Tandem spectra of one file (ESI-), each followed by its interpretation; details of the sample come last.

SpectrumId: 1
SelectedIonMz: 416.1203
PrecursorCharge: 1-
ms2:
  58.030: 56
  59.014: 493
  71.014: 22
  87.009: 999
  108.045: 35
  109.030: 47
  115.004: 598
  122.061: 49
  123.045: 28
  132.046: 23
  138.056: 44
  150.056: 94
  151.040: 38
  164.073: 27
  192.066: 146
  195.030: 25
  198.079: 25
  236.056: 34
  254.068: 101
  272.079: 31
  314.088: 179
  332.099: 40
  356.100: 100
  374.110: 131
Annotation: Ion formula probably C17H22NO11-. tR 349 s. Energy setting: 30.
Assigned peaks: 58.030 C2H4NO-; 59.014 C2H3O2-; 87.009 C3H3O3-; 109.030 C6H5O2-; 115.004 C4H3O4-; 122.061 C7H8NO-; 138.056 C7H8NO2-; 150.056 C8H8NO2-; 192.066 C10H10NO3-; 254.068 C11H12NO6-; 314.088 C13H16NO8-

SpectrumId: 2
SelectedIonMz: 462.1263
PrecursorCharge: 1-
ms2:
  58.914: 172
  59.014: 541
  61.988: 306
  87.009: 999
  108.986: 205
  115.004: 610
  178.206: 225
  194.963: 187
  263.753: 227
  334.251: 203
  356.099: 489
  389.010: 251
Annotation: Tentative formulas, best first: C22H25ClN3O4S- (score 0.26, explains 67%). tR 350 s. Energy setting: 30.

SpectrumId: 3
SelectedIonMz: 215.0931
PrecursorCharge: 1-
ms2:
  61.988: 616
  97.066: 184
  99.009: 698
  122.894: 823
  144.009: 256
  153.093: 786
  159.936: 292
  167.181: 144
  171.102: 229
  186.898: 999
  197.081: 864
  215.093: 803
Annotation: Ion formula probably C10H15O5-. tR 361 s. Energy setting: 30.

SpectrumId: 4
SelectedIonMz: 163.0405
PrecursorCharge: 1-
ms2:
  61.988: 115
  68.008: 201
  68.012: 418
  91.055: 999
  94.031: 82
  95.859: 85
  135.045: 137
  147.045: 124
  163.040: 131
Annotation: Ion formula C9H7O3-; adduct and structure open. Class: Benzene and substituted derivatives. This scan alone may not settle the call. tR 367 s. Energy setting: 30.
Assigned peaks: 91.055 C7H7- (C2O3 lost); 135.045 C8H7O2- (CO lost); 163.040 C9H7O3- precursor

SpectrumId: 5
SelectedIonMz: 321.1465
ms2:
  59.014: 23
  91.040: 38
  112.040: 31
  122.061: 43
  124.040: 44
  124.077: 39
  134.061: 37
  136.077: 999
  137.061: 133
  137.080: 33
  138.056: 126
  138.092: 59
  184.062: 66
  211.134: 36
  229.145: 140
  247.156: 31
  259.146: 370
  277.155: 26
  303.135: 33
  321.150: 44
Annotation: Likely formula C16H22N2O5 ([M-H]-, ion C16H21N2O5-). tR 410 s. Energy setting: 30.
Assigned peaks: 122.061 C7H8NO-; 124.040 C6H6NO2-; 136.077 C8H10NO-; 137.061 C8H9O2-; 138.056 C7H8NO2-; 138.092 C8H12NO-; 184.062 C8H10NO4-; 259.146 C15H19N2O2- (CH2O3 lost)

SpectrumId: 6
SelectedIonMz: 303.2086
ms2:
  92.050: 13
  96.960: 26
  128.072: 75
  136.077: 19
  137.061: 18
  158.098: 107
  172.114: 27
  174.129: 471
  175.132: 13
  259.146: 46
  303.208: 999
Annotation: Tentative formulas, best first: C18H27N2O2- (score 0.68, explains 66%). The first would be C18H28N2O2 as [M-H]-. If C18H27N2O2-: fragments: 259.146 C15H19N2O2-, 174.129 C12H16N-, 172.114 C12H14N-, 158.098 C11H12N-, 136.077 C8H10NO-, 128.072 C6H10NO2-. tR 417 s. Energy setting: 30.

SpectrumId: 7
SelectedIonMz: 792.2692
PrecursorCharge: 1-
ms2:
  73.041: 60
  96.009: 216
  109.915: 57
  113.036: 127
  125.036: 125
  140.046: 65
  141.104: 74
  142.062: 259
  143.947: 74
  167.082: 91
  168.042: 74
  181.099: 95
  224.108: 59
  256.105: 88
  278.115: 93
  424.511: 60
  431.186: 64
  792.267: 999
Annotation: Unassigned. tR 421 s. Energy setting: 30.

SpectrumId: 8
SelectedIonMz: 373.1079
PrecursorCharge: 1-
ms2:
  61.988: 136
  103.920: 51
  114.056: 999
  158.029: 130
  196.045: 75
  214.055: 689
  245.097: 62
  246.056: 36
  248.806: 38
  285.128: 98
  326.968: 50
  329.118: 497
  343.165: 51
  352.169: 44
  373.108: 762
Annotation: Ion formula probably C15H21N2O7S-. tR 426 s. Energy setting: 30.
Assigned peaks: 114.056 C5H8NO2-; 158.029 C6H8NO2S-; 196.045 C9H10NO2S-; 214.055 C9H12NO3S-; 245.097 C10H17N2O3S-; 285.128 C13H21N2O3S- (C2O4 lost); 329.118 C14H21N2O5S- (CO2 lost); 373.108 C15H21N2O7S- precursor

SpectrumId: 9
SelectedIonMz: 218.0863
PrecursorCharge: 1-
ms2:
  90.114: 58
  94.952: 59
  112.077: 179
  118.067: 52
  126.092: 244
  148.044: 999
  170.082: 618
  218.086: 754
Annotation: [M-H]- of C9H17NO3S; best candidate, uncertain: Met-C4:0, CCCC(=O)NC(CCSC)C(=O)O. Class: Carboxylic acids and derivatives. tR 436 s. Energy setting: 30.
Assigned peaks: 112.077 C6H10NO-; 118.067 C8H8N-; 126.092 C7H12NO- (C2H4O2S lost); 148.044 C5H10NO2S- (C4H6O lost); 170.082 C8H12NO3- (CH4S lost); 218.086 C9H16NO3S- precursor
Ranked candidates for C9H17NO3S [M-H]-: Met-C4:0, CCCC(=O)NC(CCSC)C(=O)O 68%; not listed 32%

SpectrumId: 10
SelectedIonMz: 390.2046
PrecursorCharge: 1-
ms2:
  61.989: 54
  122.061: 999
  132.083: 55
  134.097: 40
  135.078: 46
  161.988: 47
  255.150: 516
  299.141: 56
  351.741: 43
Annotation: Tentative formulas, best first: C20H28N3O5- (score 0.09, explains 66%). tR 445 s. Energy setting: 30.

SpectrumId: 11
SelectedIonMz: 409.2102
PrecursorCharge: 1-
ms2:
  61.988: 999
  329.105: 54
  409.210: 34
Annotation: Tentative formulas, best first: C19H29N4O6- (score 0.13, explains 64%). tR 459 s. Energy setting: 30.

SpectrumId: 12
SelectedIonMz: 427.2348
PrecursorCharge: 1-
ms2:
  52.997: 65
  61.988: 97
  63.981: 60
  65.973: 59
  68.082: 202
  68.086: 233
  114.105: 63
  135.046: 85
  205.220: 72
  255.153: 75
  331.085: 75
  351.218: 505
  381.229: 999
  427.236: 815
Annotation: Neutral losses: CH2O2 to 381.229. Tentative formulas, best first: C23H31N4O4- (score 0.14, explains 45%). tR 462 s. Energy setting: 30.

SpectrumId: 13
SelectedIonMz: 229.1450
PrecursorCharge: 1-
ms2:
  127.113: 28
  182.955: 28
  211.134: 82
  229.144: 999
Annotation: Likely formula C12H22O4 ([M-H]-, ion C12H21O4-). tR 484 s. Energy setting: 30.
Assigned peaks: 127.113 C8H15O-; 211.134 C12H19O3- (H2O lost); 229.144 C12H21O4- precursor
Ranked candidates for C12H22O4 [M-H]-: Dodecanedioic acid, O=C(O)CCCCCCCCCCC(=O)O 5%; O=C(O)CCC(=O)CCCCCCCCO (in silico) 5%; 9-hydroperoxy-5,9-dimethyldec-7-enoic acid, CC(CC=CC(C)(C)OO)CCCC(=O)O 4%; not listed 86%

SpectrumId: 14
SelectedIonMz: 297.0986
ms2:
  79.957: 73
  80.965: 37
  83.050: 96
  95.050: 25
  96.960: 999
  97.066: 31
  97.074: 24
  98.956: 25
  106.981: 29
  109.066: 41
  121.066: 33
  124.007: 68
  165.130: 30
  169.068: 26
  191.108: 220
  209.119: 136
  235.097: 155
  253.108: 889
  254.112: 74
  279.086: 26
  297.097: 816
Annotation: Likely formula C14H18O7 ([M-H]-, ion C14H17O7-). This scan alone may not settle the call. The spectrum may be mixed. tR 530 s. Energy setting: 30.
Assigned peaks: 83.050 C5H7O-; 109.066 C7H9O-; 191.108 C12H15O2-; 209.119 C12H17O3- (C2O4 lost); 235.097 C13H15O4- (CH2O3 lost); 253.108 C13H17O5- (CO2 lost); 297.097 C14H17O7- precursor
Ranked candidates for C14H18O7 [M-H]-: 3-(4-ethoxycarbonyloxy-3,5-dimethoxyphenyl)propanoic acid, CCOC(=O)Oc1c(OC)cc(CCC(=O)O)cc1OC 5%; COc1cc(CCC(=O)OC(=O)C(C)O)cc(OC)c1O (in silico) 5%; COc1cc(CCC(=O)OC(C)C(=O)O)cc(OC)c1O (in silico) 3%; not listed 87%

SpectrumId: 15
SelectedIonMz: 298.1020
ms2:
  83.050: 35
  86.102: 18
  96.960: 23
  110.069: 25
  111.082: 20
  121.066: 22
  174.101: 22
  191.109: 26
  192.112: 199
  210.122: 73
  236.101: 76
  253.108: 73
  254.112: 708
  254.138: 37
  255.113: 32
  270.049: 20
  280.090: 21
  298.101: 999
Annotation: Ion formula probably C14H17O7-. What was isolated is the M+1 isotope of that ion. tR 536 s. Energy setting: 30.

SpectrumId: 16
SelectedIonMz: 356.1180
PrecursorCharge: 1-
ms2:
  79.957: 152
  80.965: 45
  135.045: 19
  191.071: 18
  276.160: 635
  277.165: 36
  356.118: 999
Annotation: Likely formula C16H23NO6S ([M-H]-, ion C16H22NO6S-). tR 563 s. Energy setting: 30.
Assigned peaks: 80.965 HO3S-; 276.160 C16H22NO3- (SO3 lost); 356.118 C16H22NO6S- precursor

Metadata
Mass spectrometer: Thermo Scientific Q Exactive Plus
